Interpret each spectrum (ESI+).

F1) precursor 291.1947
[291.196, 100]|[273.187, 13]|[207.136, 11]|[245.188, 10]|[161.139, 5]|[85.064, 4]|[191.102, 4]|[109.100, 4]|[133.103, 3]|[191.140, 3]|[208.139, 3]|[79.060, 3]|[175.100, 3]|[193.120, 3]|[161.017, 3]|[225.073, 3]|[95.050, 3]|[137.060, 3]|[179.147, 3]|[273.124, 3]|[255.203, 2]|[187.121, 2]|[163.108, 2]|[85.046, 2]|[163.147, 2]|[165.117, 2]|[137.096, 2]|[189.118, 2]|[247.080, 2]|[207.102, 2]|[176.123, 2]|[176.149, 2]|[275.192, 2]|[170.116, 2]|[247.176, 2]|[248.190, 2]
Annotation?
Ion formula C18H27O3+; adduct and structure open. tR 315 s.

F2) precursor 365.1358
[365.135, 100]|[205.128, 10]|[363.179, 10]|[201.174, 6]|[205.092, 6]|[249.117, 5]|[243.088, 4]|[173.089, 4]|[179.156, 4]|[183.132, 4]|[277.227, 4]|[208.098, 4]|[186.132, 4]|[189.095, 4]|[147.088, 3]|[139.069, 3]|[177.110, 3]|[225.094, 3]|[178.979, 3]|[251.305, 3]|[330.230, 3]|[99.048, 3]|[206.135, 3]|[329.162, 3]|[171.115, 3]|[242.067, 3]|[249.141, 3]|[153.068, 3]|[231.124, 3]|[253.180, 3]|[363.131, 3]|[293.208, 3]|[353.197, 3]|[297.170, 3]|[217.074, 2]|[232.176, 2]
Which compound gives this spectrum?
Best ion formula, uncertain: C20H22NaO5+. This ion alone may not settle the call. tR 306 s.

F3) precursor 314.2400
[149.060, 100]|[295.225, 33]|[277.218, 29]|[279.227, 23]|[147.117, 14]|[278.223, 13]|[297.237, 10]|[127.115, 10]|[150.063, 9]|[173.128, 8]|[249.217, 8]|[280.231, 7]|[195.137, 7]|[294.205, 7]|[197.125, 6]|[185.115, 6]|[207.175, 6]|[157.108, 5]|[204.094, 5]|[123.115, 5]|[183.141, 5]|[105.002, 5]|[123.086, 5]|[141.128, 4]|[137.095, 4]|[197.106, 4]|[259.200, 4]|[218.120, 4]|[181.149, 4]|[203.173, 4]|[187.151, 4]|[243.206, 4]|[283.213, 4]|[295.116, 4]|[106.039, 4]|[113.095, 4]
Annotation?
C18H33O4+; most likely C18H32O4 as [M+H]+. No structure assigned. What was isolated is the M+1 isotope of that ion. Confidence 0.74. tR 311 s.

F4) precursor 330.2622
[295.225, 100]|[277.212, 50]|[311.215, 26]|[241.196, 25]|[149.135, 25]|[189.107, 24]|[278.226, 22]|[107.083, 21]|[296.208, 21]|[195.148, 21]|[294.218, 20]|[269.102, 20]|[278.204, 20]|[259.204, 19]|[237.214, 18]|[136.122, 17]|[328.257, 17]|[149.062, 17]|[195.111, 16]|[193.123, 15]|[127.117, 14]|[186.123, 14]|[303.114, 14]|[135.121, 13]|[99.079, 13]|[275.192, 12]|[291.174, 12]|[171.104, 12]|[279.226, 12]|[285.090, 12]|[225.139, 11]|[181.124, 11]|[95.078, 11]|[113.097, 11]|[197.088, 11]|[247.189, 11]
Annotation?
Best ion formula, uncertain: C18H36NO4+. Some main peaks are unassigned, so the spectrum may be mixed. tR 316 s.

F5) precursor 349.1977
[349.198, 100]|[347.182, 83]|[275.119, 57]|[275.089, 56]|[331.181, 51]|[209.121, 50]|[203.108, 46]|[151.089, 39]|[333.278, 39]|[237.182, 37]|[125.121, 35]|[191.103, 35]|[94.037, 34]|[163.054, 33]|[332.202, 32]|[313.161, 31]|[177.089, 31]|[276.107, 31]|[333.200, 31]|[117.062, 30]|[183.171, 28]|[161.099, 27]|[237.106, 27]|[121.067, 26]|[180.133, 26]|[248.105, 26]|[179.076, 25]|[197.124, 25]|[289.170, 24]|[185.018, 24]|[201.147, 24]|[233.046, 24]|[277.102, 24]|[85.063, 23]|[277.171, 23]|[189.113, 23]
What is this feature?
Best ion formula, uncertain: C20H29O5+. This scan alone may not settle the call. Some main peaks are unassigned, so the spectrum may be mixed. tR 307 s.

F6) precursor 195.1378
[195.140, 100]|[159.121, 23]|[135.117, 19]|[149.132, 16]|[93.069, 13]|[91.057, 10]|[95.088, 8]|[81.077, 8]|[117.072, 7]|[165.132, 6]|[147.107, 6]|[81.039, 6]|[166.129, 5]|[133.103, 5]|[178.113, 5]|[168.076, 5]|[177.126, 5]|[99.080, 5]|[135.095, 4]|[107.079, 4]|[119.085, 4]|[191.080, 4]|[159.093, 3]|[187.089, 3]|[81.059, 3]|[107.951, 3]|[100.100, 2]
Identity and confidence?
C12H19O2+; most likely C12H18O2 as [M+H]+. No structure assigned. tR 316 s.

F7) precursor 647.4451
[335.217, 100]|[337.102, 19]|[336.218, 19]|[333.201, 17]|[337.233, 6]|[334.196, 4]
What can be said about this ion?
Ion formula C36H64NaO8+; adduct and structure open. This scan alone may not settle the call. Confidence 0.95. tR 307 s.
Assigned peaks: 337.233 = C18H34NaO4+; 335.217 = C18H32NaO4+; 333.201 = C18H30NaO4+

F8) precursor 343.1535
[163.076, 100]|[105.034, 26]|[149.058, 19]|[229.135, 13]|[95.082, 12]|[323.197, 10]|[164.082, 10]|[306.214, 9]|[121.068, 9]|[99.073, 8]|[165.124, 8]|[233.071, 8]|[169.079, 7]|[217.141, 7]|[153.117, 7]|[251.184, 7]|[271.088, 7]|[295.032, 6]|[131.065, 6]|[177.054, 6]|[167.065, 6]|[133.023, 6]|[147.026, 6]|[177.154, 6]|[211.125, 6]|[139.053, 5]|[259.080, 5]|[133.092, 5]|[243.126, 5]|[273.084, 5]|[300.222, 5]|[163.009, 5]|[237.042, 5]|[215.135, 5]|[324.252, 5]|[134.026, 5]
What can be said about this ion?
Likely Di(propylene glycol) dibenzoate, CC(COCC(C)OC(=O)c1ccccc1)OC(=O)c1ccccc1 or a close isomer (C20H22O5, [M+H]+). Confidence 0.74. tR 307 s.
Structure candidates for C20H22O5 [M+H]+, most likely first: Di(propylene glycol) dibenzoate, CC(COCC(C)OC(=O)c1ccccc1)OC(=O)c1ccccc1 (43%); 3-(3-benzoyloxypropoxy)propyl benzoate, O=C(OCCCOCCCOC(=O)c1ccccc1)c1ccccc1 (6%); 2-(2-benzoyloxypropoxy)propyl benzoate, CC(COC(=O)c1ccccc1)OCC(C)OC(=O)c1ccccc1 (5%); something else (46%)
Assigned peaks: 177.054 = C10H9O3+; 163.076 = C10H11O2+; 139.053 = C11H7+; 105.034 = C7H5O+

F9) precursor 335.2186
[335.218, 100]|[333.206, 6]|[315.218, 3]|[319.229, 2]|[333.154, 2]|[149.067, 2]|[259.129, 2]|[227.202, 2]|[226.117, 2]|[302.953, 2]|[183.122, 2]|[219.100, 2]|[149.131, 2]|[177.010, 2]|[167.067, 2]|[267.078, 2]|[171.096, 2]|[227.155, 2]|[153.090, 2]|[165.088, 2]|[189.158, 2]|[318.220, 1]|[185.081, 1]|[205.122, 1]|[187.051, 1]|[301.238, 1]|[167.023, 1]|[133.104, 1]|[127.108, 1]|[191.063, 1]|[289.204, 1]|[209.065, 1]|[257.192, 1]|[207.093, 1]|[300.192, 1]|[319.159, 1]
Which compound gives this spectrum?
Best ion formula, uncertain: C20H31O4+. This scan alone may not settle the call. tR 308 s.

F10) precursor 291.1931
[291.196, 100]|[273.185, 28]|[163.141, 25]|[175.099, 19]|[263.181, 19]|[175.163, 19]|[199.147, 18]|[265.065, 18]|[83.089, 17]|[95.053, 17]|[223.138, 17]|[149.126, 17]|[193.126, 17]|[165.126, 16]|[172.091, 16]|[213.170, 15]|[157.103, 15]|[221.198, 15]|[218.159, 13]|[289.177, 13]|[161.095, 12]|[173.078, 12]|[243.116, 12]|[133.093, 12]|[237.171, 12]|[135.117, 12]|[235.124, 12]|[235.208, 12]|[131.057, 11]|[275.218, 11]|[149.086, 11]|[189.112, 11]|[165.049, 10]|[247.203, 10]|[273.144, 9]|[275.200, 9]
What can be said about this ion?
Best ion formula, uncertain: C18H27O3+. This scan alone may not settle the call. Some main peaks are unassigned, so the spectrum may be mixed. tR 311 s.

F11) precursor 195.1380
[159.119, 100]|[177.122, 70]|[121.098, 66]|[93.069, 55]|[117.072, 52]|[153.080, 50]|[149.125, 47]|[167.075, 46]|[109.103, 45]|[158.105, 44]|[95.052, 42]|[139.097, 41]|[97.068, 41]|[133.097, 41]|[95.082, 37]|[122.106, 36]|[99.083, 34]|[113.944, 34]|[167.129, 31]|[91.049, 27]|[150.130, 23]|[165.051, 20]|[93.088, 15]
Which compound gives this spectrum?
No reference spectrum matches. No formula scored well. Losses from the precursor: 2 H2O to 159.119. Small ions: 109.103 C8H13+. tR 317 s.

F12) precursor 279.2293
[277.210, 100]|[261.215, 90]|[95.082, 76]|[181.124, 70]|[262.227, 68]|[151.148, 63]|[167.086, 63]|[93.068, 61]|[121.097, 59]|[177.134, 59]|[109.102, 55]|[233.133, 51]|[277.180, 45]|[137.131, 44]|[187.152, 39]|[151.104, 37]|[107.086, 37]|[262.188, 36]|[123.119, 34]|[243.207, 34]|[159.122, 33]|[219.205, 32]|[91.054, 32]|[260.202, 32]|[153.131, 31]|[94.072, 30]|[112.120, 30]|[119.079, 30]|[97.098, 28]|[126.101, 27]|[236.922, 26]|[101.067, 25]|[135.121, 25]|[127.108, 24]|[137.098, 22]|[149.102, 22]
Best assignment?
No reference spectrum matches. No formula scored well. Losses from the precursor: 2 H2O to 243.207. tR 307 s.

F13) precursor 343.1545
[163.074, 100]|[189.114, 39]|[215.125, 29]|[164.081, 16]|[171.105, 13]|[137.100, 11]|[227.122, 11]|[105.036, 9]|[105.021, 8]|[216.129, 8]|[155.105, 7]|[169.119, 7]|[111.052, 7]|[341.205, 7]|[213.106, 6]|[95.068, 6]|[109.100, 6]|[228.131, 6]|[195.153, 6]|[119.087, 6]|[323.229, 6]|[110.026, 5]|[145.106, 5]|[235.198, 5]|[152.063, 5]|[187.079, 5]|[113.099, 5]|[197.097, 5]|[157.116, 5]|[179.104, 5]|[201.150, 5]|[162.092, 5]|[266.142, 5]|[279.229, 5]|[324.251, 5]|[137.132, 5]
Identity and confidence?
[M+H]+ of C20H22O5; a weak lead is Di(propylene glycol) dibenzoate, CC(COCC(C)OC(=O)c1ccccc1)OC(=O)c1ccccc1 or something close to it. Confidence 0.57. tR 310 s.
Structure candidates for C20H22O5 [M+H]+, most likely first: Di(propylene glycol) dibenzoate, CC(COCC(C)OC(=O)c1ccccc1)OC(=O)c1ccccc1 (43%); something else (57%)
Assigned peaks: 197.097 = C14H13O+; 189.114 = C9H17O4+; 163.074 = C10H11O2+; 155.105 = C9H15O2+; 137.132 = C10H17+; 109.100 = C8H13+

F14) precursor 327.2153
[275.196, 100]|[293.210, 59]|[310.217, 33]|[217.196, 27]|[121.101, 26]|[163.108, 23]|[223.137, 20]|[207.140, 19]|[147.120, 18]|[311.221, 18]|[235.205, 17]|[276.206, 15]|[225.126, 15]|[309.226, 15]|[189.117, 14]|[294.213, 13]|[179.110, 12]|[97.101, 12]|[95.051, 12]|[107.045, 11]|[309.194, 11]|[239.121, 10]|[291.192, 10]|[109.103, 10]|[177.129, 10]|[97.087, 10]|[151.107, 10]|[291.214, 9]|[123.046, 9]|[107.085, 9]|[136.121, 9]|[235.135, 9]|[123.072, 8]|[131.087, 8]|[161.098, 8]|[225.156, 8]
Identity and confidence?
Best ion formula, uncertain: C18H31O5+. This scan alone may not settle the call. tR 307 s.

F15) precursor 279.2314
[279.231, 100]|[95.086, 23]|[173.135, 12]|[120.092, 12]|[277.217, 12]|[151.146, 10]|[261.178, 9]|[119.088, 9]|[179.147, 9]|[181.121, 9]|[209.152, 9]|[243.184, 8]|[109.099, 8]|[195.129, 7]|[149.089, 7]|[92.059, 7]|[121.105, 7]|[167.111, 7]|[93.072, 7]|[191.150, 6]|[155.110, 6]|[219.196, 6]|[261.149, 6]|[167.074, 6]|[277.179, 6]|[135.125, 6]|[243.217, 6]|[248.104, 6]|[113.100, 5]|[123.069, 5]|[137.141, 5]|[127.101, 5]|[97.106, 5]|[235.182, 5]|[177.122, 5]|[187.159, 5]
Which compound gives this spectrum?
Best ion formula, uncertain: C18H31O2+. tR 310 s.

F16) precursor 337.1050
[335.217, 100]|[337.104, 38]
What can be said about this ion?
Best ion formula, uncertain: C18H18NaO5+. This ion alone may not settle the call. Some main peaks are unassigned, so the spectrum may be mixed. tR 314 s.

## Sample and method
Sample origin: Homo sapiens
Mass spectrometer: maXis
Study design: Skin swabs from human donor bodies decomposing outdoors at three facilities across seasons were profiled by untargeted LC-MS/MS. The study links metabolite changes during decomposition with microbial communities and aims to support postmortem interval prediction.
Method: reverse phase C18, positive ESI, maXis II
Treatment: decomposition of donor body outdoors
Clinical group: deceased
Extract: 80% methanol
Material: skin swab
Data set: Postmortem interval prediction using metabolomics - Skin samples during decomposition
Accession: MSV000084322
